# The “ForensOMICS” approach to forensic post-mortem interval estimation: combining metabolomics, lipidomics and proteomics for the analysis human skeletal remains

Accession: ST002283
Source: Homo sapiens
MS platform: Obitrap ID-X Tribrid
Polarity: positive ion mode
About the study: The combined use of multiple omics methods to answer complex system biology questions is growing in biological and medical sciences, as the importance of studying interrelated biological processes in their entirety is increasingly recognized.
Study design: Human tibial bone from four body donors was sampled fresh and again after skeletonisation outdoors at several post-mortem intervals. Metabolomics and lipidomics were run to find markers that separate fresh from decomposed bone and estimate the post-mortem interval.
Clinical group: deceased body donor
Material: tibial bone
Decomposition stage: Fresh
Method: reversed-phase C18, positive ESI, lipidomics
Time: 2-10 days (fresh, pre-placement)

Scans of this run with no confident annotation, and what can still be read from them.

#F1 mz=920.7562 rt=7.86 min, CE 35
# high (above 50% of base peak)
293.212 [C18H29O3+] 573.489 [C37H65O4+] 589.484 [C37H65O5+] 591.499 [C37H67O5+] 605.479 [C37H65O6+] 629.480 851.713
# mid (15-50%)
93.070 [C7H9+] 95.086 [C7H11+] 107.086 [C8H11+] 109.101 [C8H13+] 121.101 135.117 261.222 [C18H29O+] 275.201 [C18H27O2+] 277.217 [C18H29O2+] 313.275 [C19H37O3+] 575.505 [C37H67O4+] 587.468 [C37H63O5+] 597.489 613.483 867.708 [C55H95O7+ (loss of 2 H2O + NH3)]
Which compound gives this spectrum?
Ion formula probably C55H102NO9+.

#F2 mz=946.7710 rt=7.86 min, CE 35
# high (above 50% of base peak)
293.212 [C18H29O3+] 617.515 [C39H69O5+] 629.480 [C39H65O6+] 631.495 [C39H67O6+]
# mid (15-50%)
95.086 [C7H11+] 109.101 [C8H13+] 121.101 277.217 [C18H29O2+] 601.520 [C39H69O4+] 615.500 [C39H67O5+] 877.730 893.724 [C57H97O7+ (loss of 2 H2O + NH3)]
# low (below 15%)
107.086 [C8H11+] 135.117 279.232 [C18H31O2+] 491.374 [C30H51O5+] 587.469 [C37H63O5+] 589.483 [C37H65O5+] 597.490 [C39H65O4+] 599.505 [C39H67O4+] 611.467 613.483 [C39H65O5+]
What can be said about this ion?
Ion formula probably C57H104NO9+.

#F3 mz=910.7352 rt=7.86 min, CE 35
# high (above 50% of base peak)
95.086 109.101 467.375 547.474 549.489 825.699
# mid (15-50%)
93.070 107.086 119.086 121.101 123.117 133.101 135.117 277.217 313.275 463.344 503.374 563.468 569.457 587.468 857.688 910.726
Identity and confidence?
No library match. Formula: undetermined. Fragments with one fitting formula: 133.101 C10H13+, 123.117 C9H15+, 119.086 C9H11+, 109.101 C8H13+, 107.086 C8H11+, 95.086 C7H11+, 93.070 C7H9+.

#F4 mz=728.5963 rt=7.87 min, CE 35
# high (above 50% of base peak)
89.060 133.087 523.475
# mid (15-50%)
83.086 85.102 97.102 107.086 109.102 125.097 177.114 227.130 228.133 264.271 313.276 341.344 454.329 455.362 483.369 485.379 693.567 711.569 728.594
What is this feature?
Ion formula probably C42H83NO6P+. This ion alone may not settle the call.

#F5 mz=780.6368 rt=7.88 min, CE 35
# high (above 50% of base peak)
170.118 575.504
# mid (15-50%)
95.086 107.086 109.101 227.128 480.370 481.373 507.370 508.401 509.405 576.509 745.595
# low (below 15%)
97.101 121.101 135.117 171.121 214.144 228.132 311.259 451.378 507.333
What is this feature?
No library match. Formula: undetermined. Fragments with one fitting formula: 170.118 C9H16NO2+, 109.101 C8H13+, 107.086 C8H11+, 97.101 C7H13+, 95.086 C7H11+.

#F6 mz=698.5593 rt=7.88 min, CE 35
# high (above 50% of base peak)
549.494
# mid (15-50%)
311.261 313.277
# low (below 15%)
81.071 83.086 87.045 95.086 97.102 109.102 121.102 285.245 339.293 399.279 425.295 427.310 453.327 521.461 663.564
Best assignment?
Ion formula probably C40H76NO8+.

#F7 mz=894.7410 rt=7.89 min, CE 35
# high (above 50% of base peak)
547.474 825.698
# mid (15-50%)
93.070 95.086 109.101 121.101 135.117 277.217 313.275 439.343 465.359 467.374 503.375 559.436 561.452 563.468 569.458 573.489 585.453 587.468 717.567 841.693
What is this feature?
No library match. Formula: undetermined. Fragments with one fitting formula: 109.101 C8H13+, 95.086 C7H11+, 93.070 C7H9+.

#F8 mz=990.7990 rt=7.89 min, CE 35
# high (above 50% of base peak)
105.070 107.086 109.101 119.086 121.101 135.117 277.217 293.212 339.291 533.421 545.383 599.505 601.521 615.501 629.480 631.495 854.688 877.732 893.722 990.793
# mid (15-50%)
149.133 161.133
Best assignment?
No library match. Formula: undetermined. Fragments with one fitting formula: 161.133 C12H17+, 149.133 C11H17+, 119.086 C9H11+, 109.101 C8H13+, 107.086 C8H11+, 105.070 C8H9+.

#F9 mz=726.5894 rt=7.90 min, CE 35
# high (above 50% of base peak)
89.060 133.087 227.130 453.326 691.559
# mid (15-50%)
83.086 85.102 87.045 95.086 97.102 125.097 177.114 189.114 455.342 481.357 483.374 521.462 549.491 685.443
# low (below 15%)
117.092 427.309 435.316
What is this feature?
Ion formula probably C42H80NO8+. The spectrum may be mixed.

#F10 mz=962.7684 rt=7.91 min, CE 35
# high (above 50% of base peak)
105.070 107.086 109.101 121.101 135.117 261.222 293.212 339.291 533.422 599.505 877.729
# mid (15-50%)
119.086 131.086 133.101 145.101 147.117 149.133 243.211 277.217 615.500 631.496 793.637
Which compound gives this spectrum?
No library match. Formula: undetermined. Fragments with one fitting formula: 149.133 C11H17+, 147.117 C11H15+, 145.101 C11H13+, 133.101 C10H13+, 131.086 C10H11+, 119.086 C9H11+, 109.101 C8H13+, 107.086 C8H11+, 105.070 C8H9+.

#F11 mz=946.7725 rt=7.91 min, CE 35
# high (above 50% of base peak)
293.212 [C18H29O3+] 617.515 [C39H69O5+] 629.479 [C39H65O6+] 631.495 [C39H67O6+]
# mid (15-50%)
95.086 [C7H11+] 109.101 [C8H13+] 121.101 277.217 [C18H29O2+] 339.291 [C21H39O3+] 599.506 [C39H67O4+] 601.521 [C39H69O4+] 615.500 [C39H67O5+] 877.729
# low (below 15%)
107.086 [C8H11+] 149.133 [C11H17+] 275.201 [C18H27O2+] 279.233 [C18H31O2+] 587.469 [C37H63O5+] 589.484 [C37H65O5+] 597.490 [C39H65O4+] 613.484 [C39H65O5+] 893.722 [C57H97O7+ (loss of 2 H2O + NH3)]
Identity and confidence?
Ion formula probably C57H104NO9+.

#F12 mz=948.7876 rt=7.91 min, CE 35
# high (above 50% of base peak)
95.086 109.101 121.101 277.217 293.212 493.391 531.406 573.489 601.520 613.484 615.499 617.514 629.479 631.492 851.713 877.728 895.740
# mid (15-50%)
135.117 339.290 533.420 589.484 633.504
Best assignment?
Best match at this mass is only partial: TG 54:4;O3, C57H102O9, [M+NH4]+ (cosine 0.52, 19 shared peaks). Formula: undetermined. Fragments with one fitting formula: 109.101 C8H13+, 95.086 C7H11+.

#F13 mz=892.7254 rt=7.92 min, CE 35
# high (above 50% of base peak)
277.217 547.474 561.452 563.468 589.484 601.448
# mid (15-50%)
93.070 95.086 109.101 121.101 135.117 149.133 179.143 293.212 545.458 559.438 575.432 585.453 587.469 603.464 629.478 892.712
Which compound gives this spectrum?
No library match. Formula: undetermined. Fragments with one fitting formula: 149.133 C11H17+, 109.101 C8H13+, 95.086 C7H11+, 93.070 C7H9+.

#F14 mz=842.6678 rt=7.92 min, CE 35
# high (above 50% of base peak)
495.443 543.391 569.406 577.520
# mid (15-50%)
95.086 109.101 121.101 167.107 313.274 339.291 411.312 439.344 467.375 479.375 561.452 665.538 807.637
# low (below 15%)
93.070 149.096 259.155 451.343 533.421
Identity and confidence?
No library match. Formula: undetermined. Fragments with one fitting formula: 149.096 C10H13O+, 109.101 C8H13+, 95.086 C7H11+, 93.070 C7H9+.

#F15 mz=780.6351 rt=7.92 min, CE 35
# high (above 50% of base peak)
100.112 117.139 170.118 [C9H16NO2+] 575.503 [C37H67O4+] 745.596 [C46H81O7+ (loss of H2O + NH3)]
# mid (15-50%)
95.086 [C7H11+] 97.101 [C7H13+] 107.086 [C8H11+] 109.101 [C8H13+] 121.101 125.096 [C8H13O+] 171.121 227.128 [C12H19O4+] 481.317 [C27H45O7+] 483.389 489.359 507.373 509.378 549.489 [C35H65O4+] 576.508 577.519 [C37H69O4+] 603.536 [C39H71O4+]
Identity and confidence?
Ion formula probably C46H86NO8+.

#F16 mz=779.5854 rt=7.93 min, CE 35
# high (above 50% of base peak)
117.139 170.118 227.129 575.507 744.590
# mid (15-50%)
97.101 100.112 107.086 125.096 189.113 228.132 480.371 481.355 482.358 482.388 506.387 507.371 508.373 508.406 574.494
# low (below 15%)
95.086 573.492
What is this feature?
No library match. Formula: undetermined. Fragments with one fitting formula: 170.118 C9H16NO2+, 125.096 C8H13O+, 117.139 C6H17N2+, 107.086 C8H11+, 100.112 C6H14N+, 97.101 C7H13+, 95.086 C7H11+. The spectrum may be mixed.

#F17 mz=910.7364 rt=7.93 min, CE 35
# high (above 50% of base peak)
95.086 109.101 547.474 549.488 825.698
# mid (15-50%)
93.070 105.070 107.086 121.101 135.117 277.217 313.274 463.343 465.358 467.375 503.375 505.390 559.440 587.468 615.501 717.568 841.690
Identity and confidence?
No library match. Formula: undetermined. Fragments with one fitting formula: 109.101 C8H13+, 107.086 C8H11+, 105.070 C8H9+, 95.086 C7H11+, 93.070 C7H9+.

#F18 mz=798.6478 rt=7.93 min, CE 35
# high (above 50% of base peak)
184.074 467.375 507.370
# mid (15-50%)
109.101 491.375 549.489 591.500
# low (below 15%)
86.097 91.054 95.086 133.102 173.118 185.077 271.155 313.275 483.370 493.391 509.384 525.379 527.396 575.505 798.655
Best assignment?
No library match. Formula: undetermined. Fragments with one fitting formula: 173.118 C9H17O3+, 133.102 C10H13+, 109.101 C8H13+, 95.086 C7H11+, 91.054 C7H7+, 86.097 C5H12N+.

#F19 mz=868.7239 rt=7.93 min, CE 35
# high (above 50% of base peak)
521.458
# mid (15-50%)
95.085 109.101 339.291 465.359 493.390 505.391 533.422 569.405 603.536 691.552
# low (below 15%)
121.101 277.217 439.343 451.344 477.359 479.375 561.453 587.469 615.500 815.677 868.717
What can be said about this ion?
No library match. Formula: undetermined. Fragments with one fitting formula: 109.101 C8H13+, 95.085 C7H11+.

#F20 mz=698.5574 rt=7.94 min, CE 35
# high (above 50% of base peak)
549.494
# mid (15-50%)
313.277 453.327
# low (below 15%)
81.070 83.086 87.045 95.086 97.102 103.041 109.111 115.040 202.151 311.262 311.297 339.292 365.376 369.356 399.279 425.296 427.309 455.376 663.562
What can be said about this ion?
Ion formula probably C40H76NO8+. A better scan would help confirm this.

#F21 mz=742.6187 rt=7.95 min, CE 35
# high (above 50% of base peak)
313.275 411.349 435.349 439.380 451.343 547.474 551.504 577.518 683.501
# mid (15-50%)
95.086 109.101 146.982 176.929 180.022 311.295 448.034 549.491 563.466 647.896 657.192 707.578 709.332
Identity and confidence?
Ion formula probably C43H84NO8+. A better scan would help confirm this.

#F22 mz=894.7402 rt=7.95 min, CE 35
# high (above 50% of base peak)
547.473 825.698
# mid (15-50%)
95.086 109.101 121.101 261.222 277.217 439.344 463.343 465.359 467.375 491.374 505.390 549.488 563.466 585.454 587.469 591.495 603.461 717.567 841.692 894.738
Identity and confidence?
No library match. Formula: undetermined. Fragments with one fitting formula: 109.101 C8H13+, 95.086 C7H11+.
